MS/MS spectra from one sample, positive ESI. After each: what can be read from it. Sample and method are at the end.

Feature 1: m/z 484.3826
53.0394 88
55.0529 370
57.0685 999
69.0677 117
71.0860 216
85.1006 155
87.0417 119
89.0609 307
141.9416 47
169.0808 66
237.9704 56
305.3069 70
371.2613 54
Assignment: C24H54NO8+; most likely C24H50O8 as [M+NH4]+. No structure assigned. RT 2.4 min.
Peak assignments: 89.0609 C4H9O2+; 85.1006 C6H13+; 71.0860 C5H11+; 57.0685 C4H9+; 55.0529 C4H7+; 53.0394 C4H5+
Structure candidates for C24H50O8 [M+NH4]+, most likely first: 0.50 CCCCCCCCCCOCCOCCOCCOCCOCCOCCOCCO; 0.05 CC(C)CCCCCCCOCCOCCOCCOCCOCCOCCOCCO; 0.04 CCCCCCCCOCCOCCOCCOCCOCCOCCOCCOCC; 0.41 none of these

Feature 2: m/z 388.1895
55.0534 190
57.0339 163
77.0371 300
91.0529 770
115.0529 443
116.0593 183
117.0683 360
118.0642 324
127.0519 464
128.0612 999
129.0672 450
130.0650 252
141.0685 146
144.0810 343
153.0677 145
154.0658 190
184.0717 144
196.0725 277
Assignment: Small ions: 144.0810 C10H10N+, 130.0650 C9H8N+, 57.0339 C3H5O+, 55.0534 C4H7+. Possible markers: 130.0650 (indole methylene). RT 2.3 min.

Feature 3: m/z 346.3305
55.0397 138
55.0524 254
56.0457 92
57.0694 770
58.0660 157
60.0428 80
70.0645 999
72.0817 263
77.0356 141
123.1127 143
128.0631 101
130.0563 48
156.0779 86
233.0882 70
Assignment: Tentatively 2-[2-(2-hydroxyethoxy)ethyl-tetradecylamino]ethanol, CCCCCCCCCCCCCCN(CCO)CCOCCO or a related isomer (C20H43NO3, [M+H]+). RT 2.3 min.
Peak assignments: 72.0817 C4H10N+; 70.0645 C4H8N+; 60.0428 C2H6NO+; 58.0660 C3H8N+; 57.0694 C4H9+

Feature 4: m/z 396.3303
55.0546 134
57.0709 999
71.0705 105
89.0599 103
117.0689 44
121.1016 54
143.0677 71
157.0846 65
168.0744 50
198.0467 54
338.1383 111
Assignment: Ion formula probably C20H46NO6+. RT 2.4 min.
Peak assignments: 157.0846 C8H13O3+; 121.1016 C9H13+; 117.0689 C9H9+; 89.0599 C4H9O2+; 57.0709 C4H9+; 55.0546 C4H7+
Structure candidates for C20H42O6 [M+NH4]+, most likely first: 0.16 2-[2-[2-[2-(2-decoxyethoxy)ethoxy]ethoxy]ethoxy]ethanol, CCCCCCCCCCOCCOCCOCCOCCOCCO; 0.06 CCCCC(CC)CCCOCCOCCOCCOCCOCCO; 0.04 CCCCCCC(C)CCOCCOCCOCCOCCOCCO; 0.74 none of these

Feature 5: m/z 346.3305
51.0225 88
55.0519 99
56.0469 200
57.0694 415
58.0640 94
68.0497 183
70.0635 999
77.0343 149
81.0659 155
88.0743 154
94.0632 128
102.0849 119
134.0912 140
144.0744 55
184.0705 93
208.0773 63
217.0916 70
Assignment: Tentatively 2-[2-(2-hydroxyethoxy)ethyl-tetradecylamino]ethanol, CCCCCCCCCCCCCCN(CCO)CCOCCO or a related isomer (C20H43NO3, [M+H]+). A better scan would help confirm this. RT 2.3 min.
Peak assignments: 94.0632 C6H8N+; 88.0743 C4H10NO+; 70.0635 C4H8N+; 68.0497 C4H6N+; 58.0640 C3H8N+; 57.0694 C4H9+; 51.0225 C4H3+

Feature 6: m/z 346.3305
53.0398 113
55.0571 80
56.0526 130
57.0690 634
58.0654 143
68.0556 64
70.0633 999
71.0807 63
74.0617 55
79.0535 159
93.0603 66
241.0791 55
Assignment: C20H44NO3+; most likely C20H43NO3 as [M+H]+. No structure assigned. RT 2.3 min.
Peak assignments: 79.0535 C6H7+; 70.0633 C4H8N+; 58.0654 C3H8N+; 57.0690 C4H9+; 53.0398 C4H5+
Structure candidates for C20H43NO3 [M+H]+, most likely first: 0.44 2-[2-(2-hydroxyethoxy)ethyl-tetradecylamino]ethanol, CCCCCCCCCCCCCCN(CCO)CCOCCO; 0.25 2-[2-hydroxyethyl(2-tetradecoxyethyl)amino]ethanol, CCCCCCCCCCCCCCOCCN(CCO)CCO; 0.31 none of these

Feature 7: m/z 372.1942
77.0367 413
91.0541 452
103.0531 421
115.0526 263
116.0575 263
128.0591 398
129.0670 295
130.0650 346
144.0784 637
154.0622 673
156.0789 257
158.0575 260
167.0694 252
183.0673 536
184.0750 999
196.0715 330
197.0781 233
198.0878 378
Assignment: Small ions: 130.0650 C9H8N+, 91.0541 C7H7+. Possible markers: 130.0650 (indole methylene), 91.0541 (benzyl or tropylium). Formula candidates: C17H30N3O4S+ (score 0.13, explains 100%). RT 2.4 min.

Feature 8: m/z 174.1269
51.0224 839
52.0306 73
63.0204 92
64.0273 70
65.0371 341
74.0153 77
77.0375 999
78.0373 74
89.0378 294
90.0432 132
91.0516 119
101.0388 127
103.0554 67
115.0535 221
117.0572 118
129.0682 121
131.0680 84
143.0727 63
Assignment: [M+H]+ of C12H15N; best candidate, uncertain: 2,2,4-Trimethyl-1,2-dihydroquinoline, CC1=CC(C)(C)Nc2ccccc21. RT 2.5 min.
Peak assignments: 129.0682 C10H9+; 115.0535 C9H7+; 103.0554 C8H7+; 101.0388 C8H5+; 89.0378 C7H5+; 77.0375 C6H5+; 65.0371 C5H5+; 51.0224 C4H3+
Structure candidates for C12H15N [M+H]+, most likely first: 0.55 2,2,4-Trimethyl-1,2-dihydroquinoline, CC1=CC(C)(C)Nc2ccccc21; 0.45 none of these

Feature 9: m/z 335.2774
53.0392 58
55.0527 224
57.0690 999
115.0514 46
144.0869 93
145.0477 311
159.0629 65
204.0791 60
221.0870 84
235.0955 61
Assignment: C18H39O5+; most likely C18H38O5 as [M+H]+. No structure assigned. A better scan would help confirm this. RT 2.4 min.
Peak assignments: 57.0690 C4H9+; 55.0527 C4H7+; 53.0392 C4H5+
Structure candidates for C18H38O5 [M+H]+, most likely first: 0.42 2-[2-[2-(2-decoxyethoxy)ethoxy]ethoxy]ethanol, CCCCCCCCCCOCCOCCOCCOCCO; 0.05 2-[2-[2-[2-(3-methylnonoxy)ethoxy]ethoxy]ethoxy]ethanol, CCCCCCC(C)CCOCCOCCOCCOCCO; 0.53 none of these

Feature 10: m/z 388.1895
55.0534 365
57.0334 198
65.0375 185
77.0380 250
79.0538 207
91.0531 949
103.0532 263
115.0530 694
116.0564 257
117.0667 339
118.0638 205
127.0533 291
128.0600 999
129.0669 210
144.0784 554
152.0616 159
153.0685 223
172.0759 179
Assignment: Small ions: 57.0334 C3H5O+, 55.0534 C4H7+. RT 2.3 min.

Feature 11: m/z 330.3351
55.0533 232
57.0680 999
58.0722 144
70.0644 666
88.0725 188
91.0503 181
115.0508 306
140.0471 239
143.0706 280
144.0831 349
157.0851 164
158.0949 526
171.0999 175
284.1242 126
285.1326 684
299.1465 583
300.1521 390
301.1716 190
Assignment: Ion formula C20H44NO2+; adduct and structure open. A better scan would help confirm this. Some main peaks are unassigned, so the spectrum may be mixed. RT 2.5 min.

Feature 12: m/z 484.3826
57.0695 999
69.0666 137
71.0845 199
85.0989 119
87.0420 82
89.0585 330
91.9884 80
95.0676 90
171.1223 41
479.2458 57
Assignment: C24H54NO8+; most likely C24H50O8 as [M+NH4]+. No structure assigned. RT 2.4 min.
Peak assignments: 89.0585 C4H9O2+; 71.0845 C5H11+; 57.0695 C4H9+
Structure candidates for C24H50O8 [M+NH4]+, most likely first: 0.50 CCCCCCCCCCOCCOCCOCCOCCOCCOCCOCCO; 0.05 CC(C)CCCCCCCOCCOCCOCCOCCOCCOCCOCCO; 0.04 CCCCCCCCOCCOCCOCCOCCOCCOCCOCCOCC; 0.41 none of these

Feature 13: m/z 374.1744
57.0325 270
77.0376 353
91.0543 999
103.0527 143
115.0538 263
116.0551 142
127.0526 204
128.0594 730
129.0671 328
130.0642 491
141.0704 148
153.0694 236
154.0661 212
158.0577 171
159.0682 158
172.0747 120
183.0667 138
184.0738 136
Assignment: Small ions: 91.0543 C7H7+, 57.0325 C3H5O+. Possible markers: 91.0543 (benzyl or tropylium). RT 2.3 min.

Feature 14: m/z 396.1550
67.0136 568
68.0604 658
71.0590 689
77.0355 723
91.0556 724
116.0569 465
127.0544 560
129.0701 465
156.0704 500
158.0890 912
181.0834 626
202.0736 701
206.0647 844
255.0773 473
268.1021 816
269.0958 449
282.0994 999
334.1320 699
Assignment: Small ions: 129.0701 C10H9+, 127.0544 C10H7+, 71.0590 C3H7N2+. RT 2.3 min.

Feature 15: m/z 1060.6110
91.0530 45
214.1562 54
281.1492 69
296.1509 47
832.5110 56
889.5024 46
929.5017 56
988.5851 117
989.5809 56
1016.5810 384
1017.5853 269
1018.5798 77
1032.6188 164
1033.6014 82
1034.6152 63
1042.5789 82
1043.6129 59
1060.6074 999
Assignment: Precursor loses HCN to 1033.6014, CO to 1032.6188. RT 2.5 min.

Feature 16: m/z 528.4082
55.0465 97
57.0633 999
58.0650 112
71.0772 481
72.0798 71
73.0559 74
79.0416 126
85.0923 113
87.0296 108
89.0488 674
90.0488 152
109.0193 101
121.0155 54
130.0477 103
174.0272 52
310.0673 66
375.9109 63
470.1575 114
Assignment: Ion formula probably C26H58NO9+. A better scan would help confirm this. Some main peaks are unassigned, so the spectrum may be mixed. RT 2.4 min.

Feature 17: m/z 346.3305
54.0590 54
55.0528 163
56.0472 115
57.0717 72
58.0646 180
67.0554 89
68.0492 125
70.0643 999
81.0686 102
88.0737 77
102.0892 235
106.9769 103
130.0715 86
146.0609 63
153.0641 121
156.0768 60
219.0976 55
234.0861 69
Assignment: Ion formula probably C20H44NO3+. RT 2.3 min.
Peak assignments: 81.0686 C6H9+; 70.0643 C4H8N+; 68.0492 C4H6N+; 67.0554 C5H7+; 58.0646 C3H8N+; 55.0528 C4H7+
Structure candidates, most likely first: 0.12 2-[2-(2-hydroxyethoxy)ethyl-tetradecylamino]ethanol, CCCCCCCCCCCCCCN(CCO)CCOCCO as [M+H]+; 0.06 15-hydroxyicosanoic acid, CCCCCC(O)CCCCCCCCCCCCCC(=O)O as [M+NH4]+; 0.82 none of these

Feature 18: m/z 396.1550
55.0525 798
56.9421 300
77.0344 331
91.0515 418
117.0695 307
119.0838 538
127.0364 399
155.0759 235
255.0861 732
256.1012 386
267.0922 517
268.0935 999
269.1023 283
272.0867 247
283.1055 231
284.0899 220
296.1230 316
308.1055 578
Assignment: Small ions: 55.0525 C4H7+. RT 2.3 min.

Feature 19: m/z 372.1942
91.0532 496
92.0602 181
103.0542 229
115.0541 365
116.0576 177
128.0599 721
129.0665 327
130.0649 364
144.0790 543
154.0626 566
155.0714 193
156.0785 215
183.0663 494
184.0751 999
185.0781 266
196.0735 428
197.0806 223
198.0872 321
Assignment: Small ions: 130.0649 C9H8N+, 115.0541 C9H7+, 103.0542 C8H7+. Possible markers: 130.0649 (indole methylene). RT 2.4 min.

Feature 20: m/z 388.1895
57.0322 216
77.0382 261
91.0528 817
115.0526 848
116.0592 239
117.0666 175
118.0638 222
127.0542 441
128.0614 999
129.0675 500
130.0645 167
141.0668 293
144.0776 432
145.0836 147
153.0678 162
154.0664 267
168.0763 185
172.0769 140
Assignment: Small ions: 127.0542 C10H7+, 57.0322 C3H5O+. RT 2.3 min.

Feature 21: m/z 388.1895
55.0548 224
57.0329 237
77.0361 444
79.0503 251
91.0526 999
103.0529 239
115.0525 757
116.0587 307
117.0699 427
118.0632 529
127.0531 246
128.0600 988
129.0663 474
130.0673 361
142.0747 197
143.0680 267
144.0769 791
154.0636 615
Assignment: Small ions: 117.0699 C9H9+, 57.0329 C3H5O+, 55.0548 C4H7+. RT 2.3 min.

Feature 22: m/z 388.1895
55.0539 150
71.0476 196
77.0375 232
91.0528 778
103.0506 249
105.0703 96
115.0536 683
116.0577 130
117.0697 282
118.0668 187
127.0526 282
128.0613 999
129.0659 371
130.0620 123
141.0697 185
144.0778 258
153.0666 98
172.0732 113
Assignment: Small ions: 141.0697 C11H9+, 117.0697 C9H9+, 105.0703 C8H9+, 55.0539 C4H7+. RT 2.4 min.

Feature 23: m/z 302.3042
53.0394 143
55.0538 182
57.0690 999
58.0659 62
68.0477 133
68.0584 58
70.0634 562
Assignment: C18H40NO2+; most likely C18H39NO2 as [M+H]+. No structure assigned. RT 2.2 min.
Peak assignments: 70.0634 C4H8N+; 68.0477 C4H6N+; 58.0659 C3H8N+; 57.0690 C4H9+; 55.0538 C4H7+; 53.0394 C4H5+
Structure candidates for C18H39NO2 [M+H]+, most likely first: 0.37 2,2'-(Tetradecylimino)diethanol, CCCCCCCCCCCCCCN(CCO)CCO; 0.63 none of these

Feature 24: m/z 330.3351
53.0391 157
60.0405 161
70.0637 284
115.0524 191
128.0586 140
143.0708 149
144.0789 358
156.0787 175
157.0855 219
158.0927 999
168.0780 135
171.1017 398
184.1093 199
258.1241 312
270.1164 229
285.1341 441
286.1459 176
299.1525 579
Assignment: Ion formula C20H44NO2+; adduct and structure open. A better scan would help confirm this. Some main peaks are unassigned, so the spectrum may be mixed. RT 2.5 min.

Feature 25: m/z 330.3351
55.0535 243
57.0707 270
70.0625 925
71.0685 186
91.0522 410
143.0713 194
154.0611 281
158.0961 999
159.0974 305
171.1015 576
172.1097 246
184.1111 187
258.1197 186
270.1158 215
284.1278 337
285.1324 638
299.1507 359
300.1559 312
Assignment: Ion formula C20H44NO2+; adduct and structure open. A better scan would help confirm this. Some main peaks are unassigned, so the spectrum may be mixed. RT 2.5 min.

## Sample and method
Organism or sample type: Antarctic bacteria
Acquired on: Agilent QTOF
Medium: CGA
Project: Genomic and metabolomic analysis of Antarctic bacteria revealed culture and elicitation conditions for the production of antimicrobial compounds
